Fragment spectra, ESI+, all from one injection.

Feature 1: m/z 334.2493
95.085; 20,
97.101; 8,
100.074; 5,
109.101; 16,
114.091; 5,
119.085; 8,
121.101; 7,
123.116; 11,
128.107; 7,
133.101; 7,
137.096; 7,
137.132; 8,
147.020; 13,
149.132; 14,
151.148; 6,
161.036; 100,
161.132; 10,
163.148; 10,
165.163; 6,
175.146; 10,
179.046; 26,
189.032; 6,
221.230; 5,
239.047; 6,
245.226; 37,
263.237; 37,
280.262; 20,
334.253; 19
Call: Small ions: 165.163 C12H21+, 163.148 C12H19+, 161.132 C12H17+, 151.148 C11H19+, 149.132 C11H17+, 137.132 C10H17+, 137.096 C9H13O+, 133.101 C10H13+, 128.107 C7H14NO+, 123.116 C9H15+, 121.101 C9H13+, 119.085 C9H11+, 114.091 C6H12NO+, 109.101 C8H13+, 97.101 C7H13+, 95.085 C7H11+. Retention time: 15.1 min.

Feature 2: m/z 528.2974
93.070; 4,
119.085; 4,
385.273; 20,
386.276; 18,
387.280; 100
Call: Tentative composition C27H45NO7P+. What was isolated is the M+2 isotope of that ion. Retention time: 14.5 min.

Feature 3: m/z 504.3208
319.108; 8 C17H20O4P+,
375.171; 100 C21H28O4P+,
431.233; 67 C25H36O4P+,
487.296; 19 C29H44O4P+
Call: Ion C29H47NO4P+, likely [M+NH4]+ of C29H43O4P; structure open. Retention time: 15.2 min.
Structure candidates for C29H43O4P [M+NH4]+, most likely first: CC(C)(C)c1cc2c(c(C(C)(C)C)c1)OP(=O)(O)Oc1c(cc(C(C)(C)C)cc1C(C)(C)C)C2: 0.37; none of these: 0.63

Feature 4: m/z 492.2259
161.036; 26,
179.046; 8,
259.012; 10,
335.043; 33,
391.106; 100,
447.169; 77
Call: Mass differences fit C2H7N to 447.169. Formula candidates: C22H40NO7P2+ (score 0.29, explains 100%). Retention time: 14.7 min.

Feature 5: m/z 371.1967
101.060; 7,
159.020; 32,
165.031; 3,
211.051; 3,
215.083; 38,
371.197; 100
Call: Likely metal adduct ion. Retention time: 14.6 min.

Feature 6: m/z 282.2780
95.085; 11 C7H11+,
97.065; 4 C6H9O+,
97.101; 15 C7H13+,
100.076; 7 C5H10NO+,
107.085; 4 C8H11+,
109.101; 10 C8H13+,
111.080; 6 C7H11O+,
111.117; 11 C8H15+,
114.091; 12 C6H12NO+,
121.101; 8 C9H13+,
123.117; 6 C9H15+,
125.096; 5 C8H13O+,
128.107; 10 C7H14NO+,
135.117; 14 C10H15+,
139.111; 5 C9H15O+,
142.122; 7 C8H16NO+,
149.132; 11 C11H17+,
153.127; 4 C10H17O+,
156.138; 5 C9H18NO+,
163.148; 8,
170.154; 5 C10H20NO+,
177.163; 6,
184.169; 4 C11H22NO+,
191.179; 5,
198.185; 4 C12H24NO+,
247.242; 37 C18H31+,
265.252; 33 C18H33O+,
282.279; 100 precursor
Call: Tentatively the lipid FA 18:1 amide (C18H35NO, [M+H]+). Retention time: 14.9 min.

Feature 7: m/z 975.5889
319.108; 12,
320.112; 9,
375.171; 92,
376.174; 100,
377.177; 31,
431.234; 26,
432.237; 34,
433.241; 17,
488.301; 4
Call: Tentative composition C58H87O8P2+. What was isolated is the M+2 isotope of that ion. Retention time: 15.2 min.

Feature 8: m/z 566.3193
146.981; 72 C2H5NaO4P+,
361.273; 18,
383.255; 32,
507.247; 100 C25H41NaO7P+,
566.320; 20 precursor
Call: Probably LPC 20:4, C28H50NO7P, as [M+Na]+. Retention time: 14.7 min.

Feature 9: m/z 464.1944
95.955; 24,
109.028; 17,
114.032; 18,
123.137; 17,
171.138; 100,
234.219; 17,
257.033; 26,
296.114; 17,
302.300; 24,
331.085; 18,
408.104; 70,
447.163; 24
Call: Small ions: 171.138 C10H19O2+, 109.028 C6H5O2+. Retention time: 15.0 min.

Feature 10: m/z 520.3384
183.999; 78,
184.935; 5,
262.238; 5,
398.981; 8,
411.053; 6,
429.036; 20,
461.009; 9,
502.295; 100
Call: Tentative composition C26H51NO7P+. A better scan would help confirm this. Retention time: 14.8 min.

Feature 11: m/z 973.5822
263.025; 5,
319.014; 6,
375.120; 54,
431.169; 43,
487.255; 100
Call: Tentative composition C58H87O8P2+. A better scan would help confirm this. Retention time: 14.3 min.
Structure candidates for C29H43O4P [2M+H]+, most likely first: CC(C)(C)c1cc2c(c(C(C)(C)C)c1)OP(=O)(O)Oc1c(cc(C(C)(C)C)cc1C(C)(C)C)C2: 0.30; none of these: 0.70

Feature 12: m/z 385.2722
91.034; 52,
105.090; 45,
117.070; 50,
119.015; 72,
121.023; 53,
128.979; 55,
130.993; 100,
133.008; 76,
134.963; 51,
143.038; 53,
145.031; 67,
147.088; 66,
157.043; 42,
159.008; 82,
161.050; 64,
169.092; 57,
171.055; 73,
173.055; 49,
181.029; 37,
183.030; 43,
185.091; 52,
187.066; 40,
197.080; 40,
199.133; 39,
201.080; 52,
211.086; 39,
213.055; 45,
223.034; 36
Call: Composition C25H37O3+; not identified further. A better scan would help confirm this. Some main peaks are unassigned, so the spectrum may be mixed. Retention time: 14.5 min.

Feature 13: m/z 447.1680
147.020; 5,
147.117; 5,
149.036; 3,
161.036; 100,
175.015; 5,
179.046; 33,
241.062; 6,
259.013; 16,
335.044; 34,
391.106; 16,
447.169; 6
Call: Mass differences fit C4H8 to 391.106. Small ions: 147.117 C11H15+. Retention time: 14.6 min.

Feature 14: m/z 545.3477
104.107; 57 C5H14NO+,
105.110; 9,
184.073; 100 C5H15NO4P+,
185.077; 14,
375.161; 6,
415.193; 3,
527.333; 7,
545.343; 12
Call: Tentative composition C31H50N2O4P+. Another ion of the same compound would help confirm this. Retention time: 15.2 min.

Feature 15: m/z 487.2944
319.109; 20 C17H20O4P+,
375.171; 100 C21H28O4P+,
431.234; 13 C25H36O4P+
Call: Tentatively CC(C)(C)c1cc2c(c(C(C)(C)C)c1)OP(=O)(O)Oc1c(cc(C(C)(C)C)cc1C(C)(C)C)C2 (C29H43O4P, [M+H]+). Retention time: 15.2 min.
Structure candidates for C29H43O4P [M+H]+, most likely first: CC(C)(C)c1cc2c(c(C(C)(C)C)c1)OP(=O)(O)Oc1c(cc(C(C)(C)C)cc1C(C)(C)C)C2: 0.54; CC(C)(C)c1ccc2c(C(C)(C)C)c1Cc1c(C(C)(C)C)ccc(c1C(C)(C)C)OP(=O)(O)O2: 0.04; COP1(=O)Oc2c(cc(C(C)(C)C)cc2C(C)(C)C)-c2cc(C(C)(C)C)cc(C(C)(C)C)c2O1: 0.04; CC(C)(C)c1cc2c(c(C(C)(C)C)c1)Cc1c(cc(C(C)(C)C)cc1C(C)(C)C)OP(=O)(O)O2: 0.04; none of these: 0.34

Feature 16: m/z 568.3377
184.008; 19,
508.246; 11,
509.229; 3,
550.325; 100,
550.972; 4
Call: Composition C30H51NO7P+; not identified further. A better scan would help confirm this. Retention time: 14.7 min.

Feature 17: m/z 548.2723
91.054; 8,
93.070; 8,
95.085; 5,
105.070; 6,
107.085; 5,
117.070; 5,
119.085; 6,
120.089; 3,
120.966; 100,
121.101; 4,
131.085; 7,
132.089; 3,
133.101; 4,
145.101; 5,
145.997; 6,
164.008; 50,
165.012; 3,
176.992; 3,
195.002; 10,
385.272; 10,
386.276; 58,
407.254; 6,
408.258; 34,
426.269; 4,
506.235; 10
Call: Composition C27H44NNaO7P+; not identified further. Retention time: 14.9 min.

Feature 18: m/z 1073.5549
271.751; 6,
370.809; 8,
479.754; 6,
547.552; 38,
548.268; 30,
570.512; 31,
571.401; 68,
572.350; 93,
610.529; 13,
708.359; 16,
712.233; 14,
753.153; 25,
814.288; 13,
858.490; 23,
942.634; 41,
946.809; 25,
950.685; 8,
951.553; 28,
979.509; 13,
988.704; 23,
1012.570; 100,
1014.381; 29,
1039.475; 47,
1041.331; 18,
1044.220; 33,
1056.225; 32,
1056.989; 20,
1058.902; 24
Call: Composition C54H88N2NaO14P2+; not identified further. Another ion of the same compound would help confirm this. Some main peaks are unassigned, so the spectrum may be mixed. Retention time: 15.0 min.

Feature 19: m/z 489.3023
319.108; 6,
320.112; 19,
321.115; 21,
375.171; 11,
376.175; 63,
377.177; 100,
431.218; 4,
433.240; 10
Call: Tentative composition C29H44O4P+. What was isolated is the M+2 isotope of that ion. Retention time: 14.3 min.

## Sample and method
Species: Mus musculus
Mass spectrometer: LTQ Orbitrap Velos
Time: 1 days
Strain: C57BL/6J
Extract: MPLEx chloroform/methanol, lipid phase
Treatment: mock (PBS)
Method: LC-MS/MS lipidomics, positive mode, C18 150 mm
Material: brain cortex
Title: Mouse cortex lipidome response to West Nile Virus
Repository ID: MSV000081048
